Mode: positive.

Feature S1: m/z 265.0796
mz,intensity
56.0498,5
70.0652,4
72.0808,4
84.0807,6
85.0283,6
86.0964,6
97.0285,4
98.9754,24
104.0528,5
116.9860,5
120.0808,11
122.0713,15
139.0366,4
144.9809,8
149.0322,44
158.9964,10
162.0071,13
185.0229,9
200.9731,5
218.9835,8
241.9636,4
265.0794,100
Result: [M+Na]+ of C10H14N2O5; a weak lead is Thymidine, Cc1cn(C2CC(O)C(CO)O2)c(=O)[nH]c1=O or something close to it. Elutes at 32 s.

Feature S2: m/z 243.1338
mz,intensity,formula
60.0447,4,C2H6NO+
69.0699,4,C5H9+
70.0652,8,C4H8N+
72.0808,4,C4H10N+
83.0603,9,C4H7N2+
84.0444,30,C4H6NO+
84.0808,5,C5H10N+
86.0964,55,C5H12N+
93.0448,4,C5H5N2+
104.1070,12,C5H14NO+
110.0713,100,
127.0502,14,C5H7N2O2+
129.0659,5,C5H9N2O2+
132.1019,10,C6H14NO2+
156.0769,22,
183.0617,4,
197.1286,17,C10H17N2O2+ loss of CH2O2
201.9743,4,
202.0741,7,
219.9848,6,
225.0996,15,C11H15NO4+•
243.1342,6,C11H19N2O4+ precursor
Result: C11H19N2O4+; most likely C11H18N2O4 as [M+H]+. No structure assigned. Class: Carboxylic acids and derivatives. Elutes at 32 s.

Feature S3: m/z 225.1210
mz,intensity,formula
69.0699,4,C5H9+
70.0652,22,C4H8N+
72.0807,4,C4H10N+
81.0334,3,C5H5O+
82.0653,4,C5H8N+
84.0444,12,C4H6NO+
84.0808,31,C5H10N+
86.0964,11,C5H12N+
95.0853,3,C7H11+
96.0444,5,C5H6NO+
104.9922,10,
110.0712,9,
112.0369,15,C3H7NNaO2+
130.0864,5,C6H12NO2+ loss of C3H6NNaO
161.1070,3,
179.1172,5,
180.1013,5,
184.0455,15,
197.1291,6,
202.0556,4,
207.1117,4,
225.1213,100,C9H18N2NaO3+ precursor
Result: C9H18N2NaO3+; most likely C9H18N2O3 as [M+Na]+. No structure assigned. Class: Carboxylic acids and derivatives. Elutes at 33 s.

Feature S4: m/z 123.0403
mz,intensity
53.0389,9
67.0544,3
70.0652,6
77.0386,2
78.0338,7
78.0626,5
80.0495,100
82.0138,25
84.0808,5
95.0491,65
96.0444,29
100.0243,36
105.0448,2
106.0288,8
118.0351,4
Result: Likely magnesium adduct ion: MgC4H7N2O+. This scan alone may not settle the call. Elutes at 33 s.

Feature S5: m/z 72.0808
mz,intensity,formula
53.0390,5,
55.0546,100,C4H7+ loss of NH3
56.0498,4,C3H6N+ loss of CH4
57.0576,28,
72.0808,72,C4H10N+ precursor
Result: The ion is C4H10N+. Possibly formed in the source. Elutes at 34 s.

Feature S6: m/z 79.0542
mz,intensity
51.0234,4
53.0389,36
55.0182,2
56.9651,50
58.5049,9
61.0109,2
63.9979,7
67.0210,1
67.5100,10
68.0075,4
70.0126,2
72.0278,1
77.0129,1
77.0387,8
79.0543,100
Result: The ion is C6H7+. Elutes at 35 s.

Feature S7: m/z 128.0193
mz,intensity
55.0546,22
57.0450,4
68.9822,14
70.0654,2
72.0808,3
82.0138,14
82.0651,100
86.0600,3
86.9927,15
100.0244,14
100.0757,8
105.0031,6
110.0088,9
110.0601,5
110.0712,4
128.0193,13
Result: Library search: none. No formula scored well. Losses from the precursor: CO to 100.0244, CH2O2 to 82.0138. Elutes at 35 s.

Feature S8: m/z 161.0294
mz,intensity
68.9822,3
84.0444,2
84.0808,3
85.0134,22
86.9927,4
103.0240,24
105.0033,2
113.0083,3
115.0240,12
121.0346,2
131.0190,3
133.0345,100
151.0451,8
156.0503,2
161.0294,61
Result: Likely magnesium adduct ion: MgC4H9O5+. Elutes at 35 s.

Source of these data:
Sample origin: Mus musculus
MS platform: Q Exactive
Study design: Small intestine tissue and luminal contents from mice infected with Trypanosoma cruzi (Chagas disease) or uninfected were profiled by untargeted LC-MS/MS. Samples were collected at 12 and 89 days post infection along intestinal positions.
This injection: time: 12 days post infection; method: C8 reverse phase, positive mode, Q Exactive ddMS2; treatment: uninfected control; material: small intestine contents
Data set: Mice GIMap Small-Intestine Positive
